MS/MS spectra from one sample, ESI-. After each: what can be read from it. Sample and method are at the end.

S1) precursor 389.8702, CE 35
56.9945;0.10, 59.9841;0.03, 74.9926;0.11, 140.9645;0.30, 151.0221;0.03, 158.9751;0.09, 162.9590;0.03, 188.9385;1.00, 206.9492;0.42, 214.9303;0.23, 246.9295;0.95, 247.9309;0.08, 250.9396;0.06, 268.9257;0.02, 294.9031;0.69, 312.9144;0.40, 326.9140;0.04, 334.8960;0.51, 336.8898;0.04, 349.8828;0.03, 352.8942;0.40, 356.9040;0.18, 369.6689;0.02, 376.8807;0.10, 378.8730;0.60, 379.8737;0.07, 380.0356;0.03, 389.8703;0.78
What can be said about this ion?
Reads as inorganic or metal-containing ion. tR 24.0 min.

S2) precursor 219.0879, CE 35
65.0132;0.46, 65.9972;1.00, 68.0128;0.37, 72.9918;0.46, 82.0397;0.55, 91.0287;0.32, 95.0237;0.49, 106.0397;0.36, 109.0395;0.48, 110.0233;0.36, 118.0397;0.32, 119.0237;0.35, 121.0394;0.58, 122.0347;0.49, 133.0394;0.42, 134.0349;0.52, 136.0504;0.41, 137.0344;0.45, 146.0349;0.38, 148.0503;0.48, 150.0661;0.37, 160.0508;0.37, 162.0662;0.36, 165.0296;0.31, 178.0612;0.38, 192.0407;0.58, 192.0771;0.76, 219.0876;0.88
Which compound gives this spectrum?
By mass alone: 110.0233 C5H4NO2-, 109.0395 C5H5N2O-, 106.0397 C5H4N3-, 95.0237 C4H3N2O-, 91.0287 C5H3N2-, 82.0397 C3H4N3-, 72.9918 C2HO3-, 68.0128 C3H2NO-. tR 23.9 min.

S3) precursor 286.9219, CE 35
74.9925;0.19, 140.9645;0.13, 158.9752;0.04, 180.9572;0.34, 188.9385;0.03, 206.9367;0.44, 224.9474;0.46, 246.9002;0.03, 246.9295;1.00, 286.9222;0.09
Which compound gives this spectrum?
Reads as inorganic or metal-containing ion. tR 23.9 min.

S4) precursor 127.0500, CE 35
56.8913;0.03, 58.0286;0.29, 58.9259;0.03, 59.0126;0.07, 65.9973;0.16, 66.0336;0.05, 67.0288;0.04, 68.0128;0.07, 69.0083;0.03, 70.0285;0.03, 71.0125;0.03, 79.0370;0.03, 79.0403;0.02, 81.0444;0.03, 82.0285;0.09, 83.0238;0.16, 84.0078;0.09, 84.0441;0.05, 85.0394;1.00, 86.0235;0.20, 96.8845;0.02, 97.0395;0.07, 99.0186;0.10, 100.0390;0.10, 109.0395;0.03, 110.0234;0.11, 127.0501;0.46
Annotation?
Losses from the precursor: NH3 to 110.0234, HCN to 100.0390, C2H4 to 99.0186, C2H2O to 85.0394. By mass alone: 110.0234 C5H4NO2-, 100.0390 C4H6NO2-, 99.0186 C3H3N2O2-, 97.0395 C4H5N2O-, 86.0235 C3H4NO2-, 85.0394 C3H5N2O-, 84.0078 C3H2NO2-, 83.0238 C3H3N2O-, 82.0285 C4H4NO-, 68.0128 C3H2NO-, 66.0336 C4H4N-, 59.0126 C2H3O2-, 58.0286 C2H4NO-. tR 24.0 min.

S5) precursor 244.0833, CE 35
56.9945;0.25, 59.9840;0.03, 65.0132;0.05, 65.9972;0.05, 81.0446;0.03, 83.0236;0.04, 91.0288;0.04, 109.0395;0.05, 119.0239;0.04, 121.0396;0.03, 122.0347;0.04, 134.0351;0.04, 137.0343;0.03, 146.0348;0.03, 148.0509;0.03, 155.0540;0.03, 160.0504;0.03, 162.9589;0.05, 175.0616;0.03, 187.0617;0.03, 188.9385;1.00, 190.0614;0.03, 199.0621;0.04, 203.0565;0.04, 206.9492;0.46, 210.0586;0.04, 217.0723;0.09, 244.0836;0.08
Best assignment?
Best ion formula, uncertain: C11H10N5O2-. This scan alone may not settle the call. Much of the strong signal is not assigned to this ion. tR 24.0 min.

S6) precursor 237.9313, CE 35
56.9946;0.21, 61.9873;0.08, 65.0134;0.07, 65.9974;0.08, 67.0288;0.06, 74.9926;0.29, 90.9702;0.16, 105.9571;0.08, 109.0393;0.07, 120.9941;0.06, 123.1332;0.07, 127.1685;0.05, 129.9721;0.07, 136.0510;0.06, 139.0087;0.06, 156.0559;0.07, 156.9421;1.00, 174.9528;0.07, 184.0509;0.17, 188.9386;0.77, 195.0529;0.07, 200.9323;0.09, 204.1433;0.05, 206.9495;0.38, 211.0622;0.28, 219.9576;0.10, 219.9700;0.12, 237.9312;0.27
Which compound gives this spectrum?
Reads as inorganic or metal-containing ion. This scan alone may not settle the call. tR 24.0 min.

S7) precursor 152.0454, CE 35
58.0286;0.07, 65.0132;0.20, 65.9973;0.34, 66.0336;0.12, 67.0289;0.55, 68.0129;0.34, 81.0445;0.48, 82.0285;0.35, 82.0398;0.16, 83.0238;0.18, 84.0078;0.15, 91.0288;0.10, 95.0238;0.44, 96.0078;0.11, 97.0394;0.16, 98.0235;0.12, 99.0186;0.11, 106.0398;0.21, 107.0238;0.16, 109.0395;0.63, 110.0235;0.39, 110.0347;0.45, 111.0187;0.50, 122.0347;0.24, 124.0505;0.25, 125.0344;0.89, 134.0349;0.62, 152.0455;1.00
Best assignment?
Best ion formula, uncertain: C6H6N3O2-. tR 24.0 min.
Annotated peaks: 58.0286 = C2H4NO- (loss of C4H2N2O); 65.0132 = C3HN2- (loss of C3H5NO2); 65.9973 = C3NO- (loss of C3H6N2O); 66.0336 = C4H4N- (loss of C2H2N2O2); 67.0289 = C3H3N2- (loss of C3H3NO2); 68.0129 = C3H2NO- (loss of C3H4N2O); 81.0445 = C4H5N2- (loss of C2HNO2); 82.0285 = C4H4NO- (loss of C2H2N2O); 82.0398 = C3H4N3- (loss of C3H2O2); 83.0238 = C3H3N2O- (loss of C3H3NO); 84.0078 = C3H2NO2- (loss of C3H4N2); 91.0288 = C5H3N2- (loss of CH3NO2); 95.0238 = C4H3N2O- (loss of C2H3NO); 96.0078 = C4H2NO2- (loss of C2H4N2); 97.0394 = C4H5N2O- (loss of C2HNO); 98.0235 = C4H4NO2- (loss of C2H2N2); 99.0186 = C3H3N2O2- (loss of C3H3N); 106.0398 = C5H4N3- (loss of CH2O2); 107.0238 = C5H3N2O- (loss of CH3NO); 109.0395 = C5H5N2O- (loss of HNCO); 110.0235 = C5H4NO2- (loss of CH2N2); 110.0347 = C4H4N3O- (loss of C2H2O); 111.0187 = C4H3N2O2- (loss of C2H3N); 122.0347 = C5H4N3O- (loss of CH2O); 124.0505 = C5H6N3O- (loss of CO); 125.0344 = C5H5N2O2- (loss of HCN); 134.0349 = C6H4N3O- (loss of H2O); 152.0455 = C6H6N3O2- precursor

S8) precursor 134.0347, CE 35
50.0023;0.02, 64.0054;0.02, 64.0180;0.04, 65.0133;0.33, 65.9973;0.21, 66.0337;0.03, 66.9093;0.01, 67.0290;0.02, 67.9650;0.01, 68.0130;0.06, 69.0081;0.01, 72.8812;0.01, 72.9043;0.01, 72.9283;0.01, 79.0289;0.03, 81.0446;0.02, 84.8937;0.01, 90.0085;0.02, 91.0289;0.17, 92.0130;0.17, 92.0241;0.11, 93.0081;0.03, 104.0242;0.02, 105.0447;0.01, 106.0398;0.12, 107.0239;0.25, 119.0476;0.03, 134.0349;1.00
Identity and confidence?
Losses from the precursor: HCN to 107.0239, CO to 106.0398, C2H2O to 92.0241, HNCO to 91.0289. By mass alone: 92.0241 C4H2N3-, 91.0289 C5H3N2-, 79.0289 C4H3N2-, 66.0337 C4H4N-, 64.0180 C4H2N-. tR 23.9 min.

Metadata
Mass spectrometer: Q Exactive
Material: marine particulate matter on filter
Latitude and longitude as deposited: 48.15 N, 123.01 W
Treatment: 13C7,15N-labelled homarine
Setting: Puget Sound seawater, 8 m depth, summer
Time: 96 hours
Method: HILIC negative mode DDA
Dose: 90 nM
Study: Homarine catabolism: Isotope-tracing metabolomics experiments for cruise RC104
